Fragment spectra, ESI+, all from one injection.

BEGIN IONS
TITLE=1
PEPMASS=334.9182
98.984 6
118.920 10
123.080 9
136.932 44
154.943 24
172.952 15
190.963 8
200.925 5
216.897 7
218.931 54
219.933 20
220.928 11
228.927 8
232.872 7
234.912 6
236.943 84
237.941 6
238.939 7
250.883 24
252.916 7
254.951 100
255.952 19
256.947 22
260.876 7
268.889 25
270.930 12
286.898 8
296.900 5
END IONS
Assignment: Reads as inorganic or metal-containing ion. (p = 0.80). tR 16 s.

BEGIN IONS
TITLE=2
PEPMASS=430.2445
81.070 3
84.082 3
99.046 6
115.038 12 C5H7O3+ (piece *C(=O)CCC(=O)OC)
116.042 4
123.117 16 C9H15+
124.120 3
126.059 3
139.005 3
159.066 37 C7H11O4+ (piece *CCOC(=O)CCC(=O)OC)
160.066 4
211.033 3
216.123 100 C10H18NO4+
217.125 12
430.247 5 C21H36NO8+ (precursor)
END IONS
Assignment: [M+H]+ of C21H35NO8, probably COC(=O)CCC(=O)OCCN1C(C)(C)CC(OC(=O)CCC(=O)OC)CC1(C)C. Likely class: Carboxylic acids and derivatives. (p = 0.78). tR 207 s.
Possible structures for C21H35NO8 [M+H]+ (probability): COC(=O)CCC(=O)OCCN1C(C)(C)CC(OC(=O)CCC(=O)OC)CC1(C)C: 0.78 | not listed: 0.22

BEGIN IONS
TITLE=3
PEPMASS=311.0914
107.050 16 C7H7O+
119.048 4
121.029 3
123.045 3
145.067 7
147.045 5 C9H7O2+ (loss of C9H8O3)
171.040 3
173.058 3
191.085 8 C15H11+ (loss of C3H4O5)
192.087 2
209.100 3
211.074 11 C14H11O2+ (loss of C4H4O3)
218.072 3
219.082 16 C16H11O+ (loss of C2H4O4)
220.085 2
221.095 5 C16H13O+ (loss of C2H2O4)
223.075 4 C15H11O2+ (loss of C3H4O3)
231.080 6 C17H11O+ (loss of CH4O4)
232.083 2
237.091 11 C16H13O2+ (loss of C2H2O3)
247.076 100 C17H11O2+ (loss of CH2O2 + H2O)
248.080 24
249.084 5
253.083 4
265.084 16 C17H13O3+ (loss of CH2O2)
266.089 3
275.069 4
311.092 7 C18H15O5+ (precursor)
END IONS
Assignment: C18H15O5+; most likely C18H14O5 as [M+H]+. No structure assigned. (p = 0.88). tR 209 s.

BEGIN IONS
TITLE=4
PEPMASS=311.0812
92.051 15 C6H6N+ (piece *c1ccc(N)cc1)
93.055 2
108.045 40 C6H6NO+
109.048 3
110.060 2
126.066 1
127.051 3
139.039 1
141.054 4
154.062 11 C6H8N3O2+ (piece *Nc1cc(OC)nc(OC)n1)
155.069 7
156.012 36 C6H6NO2S+ (piece *S(=O)(=O)c1ccc(N)cc1)
156.077 100 C6H10N3O2+ (piece *Nc1cc(OC)nc(OC)n1)
157.015 2
157.049 2
157.080 8
158.008 1
173.059 9
218.023 8 C6H8N3O4S+ (piece *S(=O)(=O)Nc1cc(OC)nc(OC)n1)
230.081 5
236.034 1
245.103 10 C12H13N4O2+ (loss of H2O2S)
246.106 1
311.081 15 C12H15N4O4S+ (precursor)
END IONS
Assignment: [M+H]+ of C12H14N4O4S, probably Sulfadimethoxine, COc1cc(NS(=O)(=O)c2ccc(N)cc2)nc(OC)n1. Likely class: Benzene and substituted derivatives. (p = 0.79). tR 232 s.
Possible structures for C12H14N4O4S [M+H]+ (probability): Sulfadimethoxine, COc1cc(NS(=O)(=O)c2ccc(N)cc2)nc(OC)n1: 0.79 | sulphamoprine, COc1cc(OC)nc(NS(=O)(=O)c2ccc(N)cc2)n1: 0.09 | Sulfadoxine, COc1ncnc(NS(=O)(=O)c2ccc(N)cc2)c1OC: 0.05 | not listed: 0.07

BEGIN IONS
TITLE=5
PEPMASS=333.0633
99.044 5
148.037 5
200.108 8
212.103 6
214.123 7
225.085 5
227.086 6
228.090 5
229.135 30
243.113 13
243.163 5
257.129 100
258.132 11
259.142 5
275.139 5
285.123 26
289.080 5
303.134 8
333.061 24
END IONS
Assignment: Ion formula C12H14N4NaO4S+; adduct and structure open. This ion alone may not settle the call. Much of the strong signal is not assigned to this ion. tR 233 s.

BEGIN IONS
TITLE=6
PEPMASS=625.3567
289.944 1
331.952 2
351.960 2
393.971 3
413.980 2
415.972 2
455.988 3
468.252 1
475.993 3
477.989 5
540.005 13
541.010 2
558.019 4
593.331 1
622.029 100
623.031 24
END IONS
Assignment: Ion formula C34H49N4O7+; adduct and structure open. This scan alone may not settle the call. Much of the strong signal is not assigned to this ion. tR 249 s.

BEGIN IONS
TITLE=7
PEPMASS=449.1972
105.069 5 C8H9+
107.053 6
121.064 7
133.065 100 C9H9O+
134.066 5
145.066 27 C10H9O+
146.071 6
147.083 5
157.017 4
159.120 5
171.082 27 C12H11O+
221.098 5
225.093 4
237.098 4
239.108 20 C16H15O2+
275.108 11 C19H15O2+ (loss of C8H14O4)
293.114 6
295.124 5
319.128 7
391.212 6
413.171 7
END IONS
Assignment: C27H29O6+; most likely C27H28O6 as [M+H]+. No structure assigned. (p = 0.88). tR 263 s.

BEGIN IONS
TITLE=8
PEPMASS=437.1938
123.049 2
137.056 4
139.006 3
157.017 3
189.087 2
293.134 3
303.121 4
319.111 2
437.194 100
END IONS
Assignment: Ion formula C24H30NaO6+; adduct and structure open. This scan alone may not settle the call. tR 343 s.

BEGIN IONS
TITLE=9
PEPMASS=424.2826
95.085 2
98.983 2
123.041 1
123.081 1
142.026 1
155.010 9 C3H8O5P+
177.092 2
179.070 1
181.084 1
237.108 2
252.269 100 C17H34N+ (loss of C3H9O6P)
253.273 16
254.276 2
270.280 24 C17H36NO+ (loss of C3H7O5P)
271.283 5
350.244 4 C17H37NO4P+ (loss of C3H6O2)
406.273 3
424.284 5 C20H43NO6P+ (precursor)
END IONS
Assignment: Likely the lipid LPE O-15:1 (C20H42NO6P, [M+H]+). (p = 0.90). tR 374 s.

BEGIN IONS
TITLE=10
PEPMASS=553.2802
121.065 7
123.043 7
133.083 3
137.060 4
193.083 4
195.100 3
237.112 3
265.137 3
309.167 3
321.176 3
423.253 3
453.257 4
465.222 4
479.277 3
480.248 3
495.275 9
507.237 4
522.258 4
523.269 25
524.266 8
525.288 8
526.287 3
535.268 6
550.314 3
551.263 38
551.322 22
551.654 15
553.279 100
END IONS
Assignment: Best ion formula, uncertain: C30H42NaO8+. This scan alone may not settle the call. tR 410 s.

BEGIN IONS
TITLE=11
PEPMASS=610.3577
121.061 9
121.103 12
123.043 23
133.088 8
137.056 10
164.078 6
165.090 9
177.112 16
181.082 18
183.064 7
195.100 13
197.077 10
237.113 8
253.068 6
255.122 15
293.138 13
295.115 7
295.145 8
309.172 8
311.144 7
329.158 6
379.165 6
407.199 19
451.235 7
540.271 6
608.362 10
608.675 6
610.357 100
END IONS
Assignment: No formula scored well. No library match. tR 411 s.

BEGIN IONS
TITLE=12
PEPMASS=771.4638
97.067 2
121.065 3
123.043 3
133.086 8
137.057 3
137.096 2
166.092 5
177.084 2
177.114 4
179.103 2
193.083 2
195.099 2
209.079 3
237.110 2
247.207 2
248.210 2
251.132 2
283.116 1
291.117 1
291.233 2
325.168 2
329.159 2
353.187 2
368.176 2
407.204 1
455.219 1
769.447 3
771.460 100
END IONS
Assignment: No formula scored well. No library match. tR 412 s.

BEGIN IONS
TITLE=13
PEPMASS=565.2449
121.064 3
121.102 2 C9H13+
193.080 3
197.076 3
211.086 2 C13H11N2O+
223.092 3
237.112 2
267.115 2
268.134 2 C17H18NO2+
279.117 2 C22H15+
295.114 4 C22H15O+
311.188 2
323.139 2 C19H19N2O3+
407.203 3 C29H27O2+ (loss of C4H6N4O3)
477.229 2 C30H29N4O2+ (loss of C3H4O3)
493.222 2 C30H29N4O3+ (loss of C3H4O2)
506.234 3
521.252 3 C32H33N4O3+ (loss of CO2)
537.237 3
563.236 3
565.245 100 C33H33N4O5+ (precursor)
END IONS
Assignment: C33H33N4O5+; most likely C33H32N4O5 as [M+H]+. No structure assigned. This scan alone may not settle the call. (p = 0.73). tR 418 s.
Possible structures for C33H32N4O5 [M+H]+ (probability): C=CC1=C(C)c2nc1cc1[nH]c(cc3nc(cc4[nH]c([o+]2)c(C=C)c4C)C(C)=C3CCC(=O)O)c(CCC(=O)[O-])c1C: 0.16 | C=Cc1c(C)c2cc3nc(c4c5nc(cc6[nH]c(cc1[nH]2)c(C)c6CC)C(C)=C5C(=O)OC(=O)C4)C(CCC(=O)O)C3: 0.03 | not listed: 0.81

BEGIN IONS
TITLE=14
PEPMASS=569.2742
121.064 7
123.042 16
123.079 5
135.041 5 C3H7N2O4+
137.098 5
163.075 7 C10H11O2+
179.069 8
181.079 7
193.090 6
195.101 8
197.079 11
209.080 10
223.096 6
253.108 8
255.120 8
265.104 6
295.116 5
311.151 9 C17H19N4O2+
323.154 5 C23H19N2+
478.246 8
479.243 8 C30H31N4O2+ (loss of C3H6O3)
523.271 8 C32H35N4O3+ (loss of CH2O2)
551.263 6 C33H35N4O4+ (loss of H2O)
552.265 5
566.236 9
567.261 27
567.364 8
569.275 100 C33H37N4O5+ (precursor)
END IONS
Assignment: Best ion formula, uncertain: C33H37N4O5+. This scan alone may not settle the call. (p = 0.75). tR 425 s.

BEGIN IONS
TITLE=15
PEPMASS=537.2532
123.042 6
123.080 3 C8H11O+
137.057 5
163.072 3 C5H11N2O4+
165.054 5
181.080 4
183.062 4
197.077 6
223.098 3
225.072 3
235.130 3
237.111 6
255.126 4
279.149 3 C18H19N2O+
293.139 3 C17H17N4O+
293.170 4
409.226 3
464.220 19 C31H30NO3+ (loss of CH3N3O)
465.218 9 C30H29N2O3+ (loss of C2H4N2O)
466.230 3
477.240 6
477.324 4
509.243 3
519.242 4 C32H31N4O3+ (loss of H2O)
522.236 3
535.244 8
535.400 4
537.251 100
END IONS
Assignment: Best ion formula, uncertain: C32H33N4O4+. This scan alone may not settle the call. (p = 0.75). tR 448 s.
Possible structures for C32H32N4O4 [M+H]+ (probability): C=Cc1c(C)c2cc3nc(cc4[nH]c(cc5nc(cc1[nH]2)C(C)=C5CC)c(C)c4C(=O)O)C(CCC(=O)O)=C3C: 0.07 | CCC1=C(C)C2=CC3=NC(=CC4=NC(=CC5=NC(=CC1=N2)C(C)=C5)C(C)=C4CCC(=O)O)C(CCC(=O)O)=C3C: 0.04 | not listed: 0.89

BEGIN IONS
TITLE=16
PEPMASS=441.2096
95.086 26 C7H11+
97.070 28
121.063 38
121.101 40 C9H13+
123.041 100
123.079 63 C8H11O+
125.059 34 C7H9O2+
137.059 34
137.134 27
139.010 26
177.166 29
179.070 25
179.107 28 C11H15O2+
181.085 40
183.063 21
193.086 27
197.081 52
209.079 29
221.114 28 C11H18NaO3+
235.131 28
237.110 43
249.116 23
250.113 26
253.110 26
255.124 41
267.122 33
293.135 22 C14H22NaO5+ (loss of C6H12O4)
353.191 34 C17H30NaO6+ (loss of C3H4O3)
END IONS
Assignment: C20H34NaO9+; most likely C20H34O9 as [M+Na]+. No structure assigned. This scan alone may not settle the call. (p = 0.81). tR 450 s.

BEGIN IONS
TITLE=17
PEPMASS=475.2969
109.067 4
121.103 6
123.043 13
123.084 6
137.061 5
137.131 4
147.116 5
163.150 5
181.085 5
183.064 4
193.083 7
197.079 8
198.080 5
211.092 6
219.096 4
251.047 100 C12H12O4P+
252.051 11
255.123 8
263.160 5
267.124 5
269.055 6
307.110 93 C16H20O4P+ (loss of C12H24)
308.114 25
313.162 6
363.171 68 C20H28O4P+ (loss of C8H16)
364.174 8
419.238 7 C24H36O4P+ (loss of C4H8)
473.338 5
END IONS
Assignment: C28H44O4P+; most likely C28H43O4P as [M+H]+. No structure assigned. Likely class: Organic phosphoric acids and derivatives. (p = 0.86). tR 481 s.
Possible structures for C28H43O4P [M+H]+ (probability): bis(2,4-ditert-butylphenyl) hydrogen phosphate, CC(C)(C)c1ccc(OP(=O)(O)Oc2ccc(C(C)(C)C)cc2C(C)(C)C)c(C(C)(C)C)c1: 0.30 | bis(2,6-ditert-butylphenyl) hydrogen phosphate, CC(C)(C)c1cccc(C(C)(C)C)c1OP(=O)(O)Oc1c(C(C)(C)C)cccc1C(C)(C)C: 0.07 | CC(C)(C)CC(C)(C)c1ccc(OP(=O)(O)Oc2ccc(C(C)(C)CC(C)(C)C)cc2)cc1: 0.04 | bis(3,5-ditert-butylphenyl) hydrogen phosphate, CC(C)(C)c1cc(OP(=O)(O)Oc2cc(C(C)(C)C)cc(C(C)(C)C)c2)cc(C(C)(C)C)c1: 0.03 | not listed: 0.56

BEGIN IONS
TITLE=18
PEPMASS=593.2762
123.040 3
123.082 2
137.058 2
163.078 1
197.080 2
209.076 2
237.108 2
251.126 2
255.126 2
269.134 1
277.139 1 C14H22NaO4+
293.138 2
295.150 2
311.143 2
323.149 2
447.219 2 C28H31O5+ (loss of C4H11NaO4)
460.224 4
461.234 3
505.225 3 C30H33O7+ (loss of C2H9NaO2)
533.257 25 C32H37O7+ (loss of H5NaO2)
534.258 7
535.259 3
536.268 2
564.233 1
565.282 2 C31H42NaO8+ (loss of CO)
591.271 2
591.306 2
593.275 100
END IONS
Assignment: Best ion formula, uncertain: C32H42NaO9+. This scan alone may not settle the call. (p = 0.71). tR 491 s.

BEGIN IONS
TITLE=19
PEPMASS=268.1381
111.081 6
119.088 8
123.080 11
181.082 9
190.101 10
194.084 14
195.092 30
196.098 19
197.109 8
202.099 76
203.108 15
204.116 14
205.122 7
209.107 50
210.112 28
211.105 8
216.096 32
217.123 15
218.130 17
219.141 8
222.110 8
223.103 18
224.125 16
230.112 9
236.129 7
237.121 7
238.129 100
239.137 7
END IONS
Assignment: Precursor loses CH2O to 238.129. By mass alone: 111.081 C7H11O+. No formula scored well. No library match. tR 492 s.

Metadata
Species: Ceratotherium simum simum
Mass spectrometer: maXis
Preparation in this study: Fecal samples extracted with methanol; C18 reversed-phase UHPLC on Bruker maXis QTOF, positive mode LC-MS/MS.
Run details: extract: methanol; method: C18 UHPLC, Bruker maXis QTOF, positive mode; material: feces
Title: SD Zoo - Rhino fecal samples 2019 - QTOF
Keywords: rhino, transition, fecal metabolome
MassIVE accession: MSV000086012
